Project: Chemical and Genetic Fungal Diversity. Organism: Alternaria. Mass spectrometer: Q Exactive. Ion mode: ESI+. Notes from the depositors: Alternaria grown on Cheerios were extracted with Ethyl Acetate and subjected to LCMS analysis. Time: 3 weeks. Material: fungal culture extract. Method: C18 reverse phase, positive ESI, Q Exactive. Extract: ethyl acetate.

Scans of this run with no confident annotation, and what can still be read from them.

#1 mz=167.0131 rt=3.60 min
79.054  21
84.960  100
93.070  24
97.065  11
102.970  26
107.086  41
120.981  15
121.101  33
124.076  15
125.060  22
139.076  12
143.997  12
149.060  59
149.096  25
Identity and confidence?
Reads as inorganic or metal-containing ion. This scan alone may not settle the call.

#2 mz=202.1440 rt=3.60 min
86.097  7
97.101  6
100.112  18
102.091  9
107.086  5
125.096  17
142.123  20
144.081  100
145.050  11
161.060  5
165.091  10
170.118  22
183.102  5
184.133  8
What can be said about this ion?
Ion C10H20NO3+, likely [M+H]+ of C10H19NO3; structure open. Some main peaks are unassigned, so the spectrum may be mixed.

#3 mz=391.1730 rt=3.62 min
57.070  8 C4H9+
71.086  11 C5H11+
86.096  5
149.023  73 C8H5O3+
159.092  3
167.034  10 C8H7O4+
211.058  4 C8H12NaO5+
287.125  5 C15H20NaO4+
331.152  8 C17H24NaO5+ loss of C2H4O2
359.147  11 C18H24NaO6+ loss of CH4O
373.163  58 C19H26NaO6+ loss of H2O
374.166  7
391.173  100 precursor
Which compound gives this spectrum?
Ion C19H28NaO7+, likely [M+Na]+ of C19H28O7; structure open.

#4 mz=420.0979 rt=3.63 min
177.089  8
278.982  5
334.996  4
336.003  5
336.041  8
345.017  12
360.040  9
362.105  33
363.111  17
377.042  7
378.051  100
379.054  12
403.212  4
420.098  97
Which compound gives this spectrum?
Probably not a sample metabolite as such: iron adduct ion, FeC18H24N2O6+.

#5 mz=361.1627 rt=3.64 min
163.073  5 C8H12NaO2+
221.153  5 C14H21O2+
325.179  6
343.152  85 C18H24NaO5+ loss of H2O
343.189  7
344.155  10
361.162  100 precursor
Which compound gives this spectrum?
Ion C18H26NaO6+, likely [M+Na]+ of C18H26O6; structure open.

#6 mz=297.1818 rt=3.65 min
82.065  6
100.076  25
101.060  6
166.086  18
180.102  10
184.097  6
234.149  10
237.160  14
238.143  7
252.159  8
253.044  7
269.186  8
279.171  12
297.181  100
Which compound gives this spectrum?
Losses from the precursor: H2O to 279.171, CO to 269.186, CH3NO to 252.159, C2H4O2 to 237.160. Formula candidates: C15H25N2O4+ 0.78. If right, neutral C15H24N2O4, [M+H]+. Under C15H25N2O4+: fragments: 279.171 C15H23N2O3+, 269.186 C14H25N2O3+, 252.159 C14H22NO3+, 238.143 C13H20NO3+, 237.160 C13H21N2O2+, 234.149 C14H20NO2+, 184.097 C9H14NO3+, 180.102 C10H14NO2+, 166.086 C9H12NO2+, 101.060 C5H9O2+, 100.076 C5H10NO+, 82.065 C5H8N+.

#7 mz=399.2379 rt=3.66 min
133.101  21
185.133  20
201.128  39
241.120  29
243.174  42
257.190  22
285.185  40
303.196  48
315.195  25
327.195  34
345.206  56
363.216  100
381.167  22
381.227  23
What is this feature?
Losses from the precursor: H2O to 381.227, 2 H2O to 363.216, 3 H2O to 345.206. Small ions: 133.101 C10H13+.

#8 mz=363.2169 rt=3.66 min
88.076  21
95.086  18 C7H11+
107.086  20 C8H11+
109.101  23 C8H13+
133.101  18 C10H13+
145.101  23 C11H13+
163.073  100
177.088  60
187.148  22 C14H19+
207.099  73
239.125  23
327.196  30 C21H27O3+ loss of 2 H2O
345.206  41 C21H29O4+ loss of H2O
363.218  48 precursor
Annotation?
Ion C21H31O5+, likely [M+H]+ of C21H30O5; structure open.

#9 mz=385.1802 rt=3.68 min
156.102  7 C8H14NO2+
183.113  20 C9H15N2O2+
221.092  8 C11H13N2O3+
229.118  47 C10H17N2O4+
239.103  24
239.139  48
240.143  9
245.152  9 C12H17N6+
261.107  79 C8H15N5O5+•
267.134  20
323.144  20 C11H20N6NaO4+ loss of C2H6O2
337.159  100 C12H22N6NaO4+ loss of CH4O2
338.162  8
343.163  14
Which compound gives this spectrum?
Ion C13H26N6NaO6+, likely [M+Na]+ of C13H26N6O6; structure open. This scan alone may not settle the call.
Candidates for C13H26N6O6 [M+Na]+, with the chance of each: 0.38 COCN(CO)c1nc(N(CO)COC)nc(N(COC)COC)n1; 0.07 COCN(COC)c1nc(N(CO)CO)nc(N(COC)COC)n1; 0.55 not listed

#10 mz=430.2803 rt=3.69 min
123.117  32 C9H15+
145.101  25 C11H13+
159.065  36 C7H11O4+
159.117  54 C12H15+
187.148  30 C14H19+
201.164  63 C15H21+
214.108  48 C10H16NO4+
216.123  100 C10H18NO4+
229.159  25 C16H21O+
237.087  31
247.169  48
359.222  66 C22H31O4+ loss of H9NO3
377.234  25
412.287  39
What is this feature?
Tentative composition C22H40NO7+.

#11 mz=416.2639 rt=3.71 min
99.044  25 C5H7O2+
145.101  27 C11H13+
159.117  49 C12H15+
187.148  54 C14H19+
201.164  58 C15H21+
205.159  25 C14H21O+
219.174  24 C15H23O+
229.159  28
247.169  68
263.161  17
309.185  22
327.196  41 C21H27O3+ loss of H11NO4
345.206  100 C21H29O4+ loss of H9NO3
363.217  57 C21H31O5+ loss of 2 H2O + NH3
What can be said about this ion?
Ion C21H38NO7+, likely [M+NH4]+ of C21H34O7; structure open.

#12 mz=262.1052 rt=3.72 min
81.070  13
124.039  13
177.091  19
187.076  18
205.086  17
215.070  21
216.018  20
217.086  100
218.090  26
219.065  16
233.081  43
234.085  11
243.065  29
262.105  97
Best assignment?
Tentative composition C12H17NNaO4+. This scan alone may not settle the call.

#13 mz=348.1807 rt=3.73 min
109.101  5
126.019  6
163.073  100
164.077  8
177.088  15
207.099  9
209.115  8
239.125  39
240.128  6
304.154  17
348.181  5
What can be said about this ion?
Tentative composition C19H26NO5+. This scan alone may not settle the call. Some main peaks are unassigned, so the spectrum may be mixed.

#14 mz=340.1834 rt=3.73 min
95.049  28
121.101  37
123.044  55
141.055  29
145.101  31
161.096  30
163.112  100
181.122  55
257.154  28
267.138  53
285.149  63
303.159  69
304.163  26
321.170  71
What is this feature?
Ion C18H27O6+, likely [M+H]+ of C18H26O6; structure open. What was isolated is the M+1 isotope of that ion.

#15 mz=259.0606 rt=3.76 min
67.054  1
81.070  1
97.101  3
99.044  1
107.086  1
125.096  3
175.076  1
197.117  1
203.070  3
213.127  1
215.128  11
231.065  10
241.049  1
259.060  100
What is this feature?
Tentative composition C14H11O5+.

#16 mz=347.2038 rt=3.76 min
163.073  100 C6H7N6+
177.088  14 C7H9N6+
207.099  9
209.115  10
239.125  49
Annotation?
[M+H]+ of C13H26N6O5; best candidate, uncertain: COCNc1nc(N(COC)COC)nc(N(COC)COC)n1. Likely class: Triazines.
Candidates for C13H26N6O5 [M+H]+, with the chance of each: 0.69 COCNc1nc(N(COC)COC)nc(N(COC)COC)n1; 0.31 not listed

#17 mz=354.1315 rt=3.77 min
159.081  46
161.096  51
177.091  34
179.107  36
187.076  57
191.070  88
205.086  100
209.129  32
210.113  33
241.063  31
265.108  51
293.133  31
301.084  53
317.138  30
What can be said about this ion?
Probably not a sample metabolite as such: calcium adduct ion, CaC11H26N2O8+.

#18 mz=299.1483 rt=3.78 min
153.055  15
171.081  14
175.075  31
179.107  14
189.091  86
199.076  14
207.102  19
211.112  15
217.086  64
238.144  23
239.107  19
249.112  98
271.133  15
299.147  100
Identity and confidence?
Formula candidates: C15H23O6+ 0.62. If right, neutral C15H22O6, [M+H]+. Under C15H23O6+: main product ions: 249.112 C14H17O4+, 217.086 C13H13O3+, 207.102 C12H15O3+, 199.076 C13H11O2+, 189.091 C12H13O2+, 179.107 C11H15O2+, 171.081 C12H11O+, 153.055 C8H9O3+.

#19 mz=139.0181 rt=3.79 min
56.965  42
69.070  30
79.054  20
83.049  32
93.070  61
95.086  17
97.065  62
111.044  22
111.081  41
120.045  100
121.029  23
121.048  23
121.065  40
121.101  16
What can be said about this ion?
Probably not a sample metabolite as such: calcium adduct ion, CaC4H7N2O+. This scan alone may not settle the call.

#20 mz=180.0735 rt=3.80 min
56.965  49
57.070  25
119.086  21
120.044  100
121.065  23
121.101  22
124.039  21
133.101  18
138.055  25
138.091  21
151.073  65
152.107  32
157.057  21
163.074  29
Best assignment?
Tentative composition C10H11O3+. What was isolated is the M+1 isotope of that ion.

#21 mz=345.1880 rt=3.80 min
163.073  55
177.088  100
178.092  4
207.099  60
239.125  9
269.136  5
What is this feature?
Not annotated.

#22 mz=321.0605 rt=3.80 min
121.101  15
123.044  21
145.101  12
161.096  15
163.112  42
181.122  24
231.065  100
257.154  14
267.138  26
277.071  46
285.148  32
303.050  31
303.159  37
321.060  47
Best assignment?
[M+H]+ of C15H12O8; a weak lead is alternarian acid, COc1cc(O)c(C(=O)O)c(-c2c(C)cc(C(=O)O)oc2=O)c1 or something close to it.

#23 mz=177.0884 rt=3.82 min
55.029  2 C2H3N2+
69.045  17 C3H5N2+
80.024  1 C3H2N3+ loss of C4H7N3
82.040  2 C3H4N3+ loss of C4H5N3
84.056  1 C3H6N3+ loss of C4H3N3
94.040  1 C4H4N3+ loss of C3H5N3
96.056  13 C4H6N3+ loss of C3H3N3
119.049  2
121.051  1 C5H5N4+ loss of C2H4N2
123.067  4 C5H7N4+ loss of C2H2N2
136.062  1 C5H6N5+ loss of C2H3N
148.062  3 C6H6N5+ loss of CH3N
150.077  2 C6H8N5+ loss of HCN
177.088  100 precursor
Which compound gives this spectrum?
Ion C7H9N6+, likely [M+H]+ of C7H8N6; structure open.

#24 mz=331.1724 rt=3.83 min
163.073  100 C6H7N6+
177.088  50 C7H9N6+
207.099  33
225.110  11 C8H13N6O2+
239.125  6 C9H15N6O2+ loss of C3H8O3
269.136  4 C10H17N6O3+ loss of C2H6O2
303.065  5
Identity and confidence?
Tentative composition C12H23N6O5+.
Candidates, with the chance of each: 0.08 COCN(COC)c1nc(NC=O)nc(N(COC)COC)n1 as [M+H]+; 0.06 COCN(CO)c1nc(N(CO)COC)nc(N(CO)COC)n1 as [M+H-H2O]+; 0.03 COCN(CO)c1nc(N(CO)CO)nc(N(COC)COC)n1 as [M+H-H2O]+; 0.83 not listed

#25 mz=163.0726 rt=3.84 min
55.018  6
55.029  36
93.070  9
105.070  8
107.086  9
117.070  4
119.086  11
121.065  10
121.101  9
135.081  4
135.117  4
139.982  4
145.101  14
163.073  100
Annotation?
Small ions: 121.065 C8H9O+, 107.086 C8H11+, 93.070 C7H9+, 55.029 C2H3N2+, 55.018 C3H3O+.

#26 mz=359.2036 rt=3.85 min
111.005  20
145.101  6
177.088  100 C7H9N6+
178.092  5
187.148  5
207.099  50
219.099  8
272.081  5
283.152  6 C11H19N6O3+ loss of C3H8O2
Identity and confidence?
Ion formula C14H27N6O5+; adduct and structure open. Likely class: Organonitrogen compounds.
Candidates for C14H28N6O6 [M+H-H2O]+, with the chance of each: 0.30 COCN(CO)c1nc(N(COC)COC)nc(N(COC)COC)n1; 0.70 not listed

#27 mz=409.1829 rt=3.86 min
359.147  100
360.150  12
391.172  16 C19H28NaO7+ loss of H2O
409.182  31 precursor
Annotation?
Ion C19H30NaO8+, likely [M+Na]+ of C19H30O8; structure open. This scan alone may not settle the call.

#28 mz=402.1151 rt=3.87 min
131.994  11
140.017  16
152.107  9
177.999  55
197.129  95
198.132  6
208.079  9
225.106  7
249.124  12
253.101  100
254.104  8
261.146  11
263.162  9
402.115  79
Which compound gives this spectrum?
Formula candidates: C16H24N3O5S2+ 0.68. If right, neutral C16H23N3O5S2, [M+H]+. Under C16H24N3O5S2+: fragments: 253.101 C12H17N2O2S+, 249.124 C13H17N2O3+, 225.106 C11H17N2OS+, 208.079 C11H14NOS+, 197.129 C10H17N2O2+, 177.999 C5H8NO2S2+, 152.107 C9H14NO+, 140.017 C6H6NOS+.

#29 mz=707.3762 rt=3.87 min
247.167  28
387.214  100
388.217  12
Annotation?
Formula candidates: C39H56NaO10+ 0.54. If right, neutral C39H56O10, [M+Na]+. Under C39H56NaO10+: main product ions: 387.214 C21H32NaO5+, 247.167 C14H24NaO2+.
